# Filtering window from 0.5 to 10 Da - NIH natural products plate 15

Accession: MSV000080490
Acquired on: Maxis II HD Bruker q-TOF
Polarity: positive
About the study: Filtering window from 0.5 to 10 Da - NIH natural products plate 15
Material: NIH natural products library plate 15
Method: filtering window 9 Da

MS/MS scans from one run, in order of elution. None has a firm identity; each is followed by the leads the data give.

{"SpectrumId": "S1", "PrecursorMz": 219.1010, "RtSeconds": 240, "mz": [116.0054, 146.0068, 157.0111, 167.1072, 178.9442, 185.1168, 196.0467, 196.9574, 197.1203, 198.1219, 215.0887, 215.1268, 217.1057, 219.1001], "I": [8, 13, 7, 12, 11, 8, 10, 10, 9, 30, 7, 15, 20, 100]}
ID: Ion formula C11H16NaO3+; adduct and structure open. Another ion of the same compound would help confirm this.

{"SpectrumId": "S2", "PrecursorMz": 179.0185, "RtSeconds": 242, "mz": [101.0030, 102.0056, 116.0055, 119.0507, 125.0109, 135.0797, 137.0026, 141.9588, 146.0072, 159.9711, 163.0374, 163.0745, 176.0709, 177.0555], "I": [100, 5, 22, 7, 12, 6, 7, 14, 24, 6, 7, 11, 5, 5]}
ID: Ion formula C4H12NaO2S2+; adduct and structure open. A better scan would help confirm this.
Peak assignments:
101.0030: C2H6NaOS+ loss of C2H6OS

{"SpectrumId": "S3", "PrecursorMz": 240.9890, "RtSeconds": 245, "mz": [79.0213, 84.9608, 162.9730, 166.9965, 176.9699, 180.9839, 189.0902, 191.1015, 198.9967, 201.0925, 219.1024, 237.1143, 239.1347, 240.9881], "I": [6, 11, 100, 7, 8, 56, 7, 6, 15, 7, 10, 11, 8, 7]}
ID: Reads as inorganic or metal-containing ion. A better scan would help confirm this.

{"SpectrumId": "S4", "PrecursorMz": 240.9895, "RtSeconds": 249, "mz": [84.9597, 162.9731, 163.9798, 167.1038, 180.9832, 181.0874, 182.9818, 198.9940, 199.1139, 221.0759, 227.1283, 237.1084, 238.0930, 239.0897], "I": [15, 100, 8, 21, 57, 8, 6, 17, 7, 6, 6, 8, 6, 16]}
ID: Reads as inorganic or metal-containing ion. A better scan would help confirm this.

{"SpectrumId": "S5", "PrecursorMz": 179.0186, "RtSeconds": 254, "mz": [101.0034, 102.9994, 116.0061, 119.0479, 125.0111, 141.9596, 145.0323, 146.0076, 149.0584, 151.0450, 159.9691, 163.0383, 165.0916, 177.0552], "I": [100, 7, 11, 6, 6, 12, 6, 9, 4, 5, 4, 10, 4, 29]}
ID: Ion formula C4H12NaO2S2+; adduct and structure open. A better scan would help confirm this.
Peak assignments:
101.0034: C2H6NaOS+ loss of C2H6OS

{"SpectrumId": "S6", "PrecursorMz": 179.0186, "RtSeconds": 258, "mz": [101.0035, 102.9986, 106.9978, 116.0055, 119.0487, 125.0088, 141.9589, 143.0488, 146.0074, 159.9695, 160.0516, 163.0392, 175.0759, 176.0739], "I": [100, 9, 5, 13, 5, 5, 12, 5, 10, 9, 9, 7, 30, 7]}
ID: Ion formula C4H12NaO2S2+; adduct and structure open. A better scan would help confirm this.
Peak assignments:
101.0035: C2H6NaOS+ loss of C2H6OS
106.9978: C3H7S2+ loss of CH5NaO2
125.0088: C3H9OS2+ loss of CH3NaO

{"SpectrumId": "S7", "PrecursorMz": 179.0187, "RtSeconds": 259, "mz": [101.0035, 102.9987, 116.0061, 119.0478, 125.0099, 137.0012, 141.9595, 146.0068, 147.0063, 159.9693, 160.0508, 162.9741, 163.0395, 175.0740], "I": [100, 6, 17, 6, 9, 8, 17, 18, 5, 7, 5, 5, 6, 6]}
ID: Ion formula C4H12NaO2S2+; adduct and structure open. A better scan would help confirm this.
Peak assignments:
101.0035: C2H6NaOS+ loss of C2H6OS
125.0099: C3H9OS2+ loss of CH3NaO

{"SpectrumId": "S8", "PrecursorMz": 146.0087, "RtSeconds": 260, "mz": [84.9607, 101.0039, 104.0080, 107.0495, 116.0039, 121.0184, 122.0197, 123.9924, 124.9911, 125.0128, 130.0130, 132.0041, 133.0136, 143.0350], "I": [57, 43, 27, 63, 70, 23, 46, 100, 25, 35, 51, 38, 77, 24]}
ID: Formula: undetermined. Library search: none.

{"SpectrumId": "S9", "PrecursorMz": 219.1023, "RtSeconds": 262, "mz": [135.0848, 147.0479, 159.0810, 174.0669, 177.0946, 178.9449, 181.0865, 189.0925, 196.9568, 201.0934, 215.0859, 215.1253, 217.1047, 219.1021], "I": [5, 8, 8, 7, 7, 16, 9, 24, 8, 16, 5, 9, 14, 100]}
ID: Ion formula C13H15O3+; adduct and structure open. A better scan would help confirm this.

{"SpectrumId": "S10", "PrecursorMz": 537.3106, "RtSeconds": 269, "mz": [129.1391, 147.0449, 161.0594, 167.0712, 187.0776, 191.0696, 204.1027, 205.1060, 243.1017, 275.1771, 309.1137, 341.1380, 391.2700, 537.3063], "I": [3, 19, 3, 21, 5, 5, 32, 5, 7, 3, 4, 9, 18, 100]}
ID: By mass alone: 167.0712 C9H11O3+, 129.1391 C7H17N2+. Candidate ion formulas, none certain: C30H41N4O5+ (score 0.08, explains 89%). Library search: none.

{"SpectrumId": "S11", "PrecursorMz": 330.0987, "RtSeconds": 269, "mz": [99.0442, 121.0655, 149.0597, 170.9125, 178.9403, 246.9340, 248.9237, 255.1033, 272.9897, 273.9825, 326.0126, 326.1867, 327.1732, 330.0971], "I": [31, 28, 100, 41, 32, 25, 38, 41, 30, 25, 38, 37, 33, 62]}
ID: Best ion formula, uncertain: C17H16NO6+. Much of the strong signal is not assigned to this ion.

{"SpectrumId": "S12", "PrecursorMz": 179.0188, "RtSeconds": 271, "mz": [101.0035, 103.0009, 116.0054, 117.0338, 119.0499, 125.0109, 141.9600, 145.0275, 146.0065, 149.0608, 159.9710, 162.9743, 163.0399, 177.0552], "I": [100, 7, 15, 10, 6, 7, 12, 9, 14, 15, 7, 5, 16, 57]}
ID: Ion formula C4H12NaO2S2+; adduct and structure open. A better scan would help confirm this.

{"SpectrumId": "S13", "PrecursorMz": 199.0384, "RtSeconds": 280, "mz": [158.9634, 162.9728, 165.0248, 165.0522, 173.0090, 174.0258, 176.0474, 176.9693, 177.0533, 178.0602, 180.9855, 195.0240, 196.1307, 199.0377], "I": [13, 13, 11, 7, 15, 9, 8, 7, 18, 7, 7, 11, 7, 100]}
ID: Formula: undetermined. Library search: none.

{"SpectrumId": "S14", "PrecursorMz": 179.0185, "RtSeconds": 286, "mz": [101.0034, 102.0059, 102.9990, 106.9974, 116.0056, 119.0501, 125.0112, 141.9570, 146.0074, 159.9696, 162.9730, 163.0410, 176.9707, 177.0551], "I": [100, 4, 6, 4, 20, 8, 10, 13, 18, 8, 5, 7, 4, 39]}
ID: Ion formula C4H12NaO2S2+; adduct and structure open. A better scan would help confirm this.
Peak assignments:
101.0034: C2H6NaOS+ loss of C2H6OS

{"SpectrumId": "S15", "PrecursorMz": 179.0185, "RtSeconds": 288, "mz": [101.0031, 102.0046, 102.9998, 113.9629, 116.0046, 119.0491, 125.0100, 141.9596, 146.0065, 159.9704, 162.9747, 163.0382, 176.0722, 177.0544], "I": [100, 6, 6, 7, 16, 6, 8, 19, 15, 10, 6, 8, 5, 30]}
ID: Ion formula C4H12NaO2S2+; adduct and structure open. A better scan would help confirm this.
Peak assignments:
101.0031: C2H6NaOS+ loss of C2H6OS
125.0100: C3H9OS2+ loss of CH3NaO
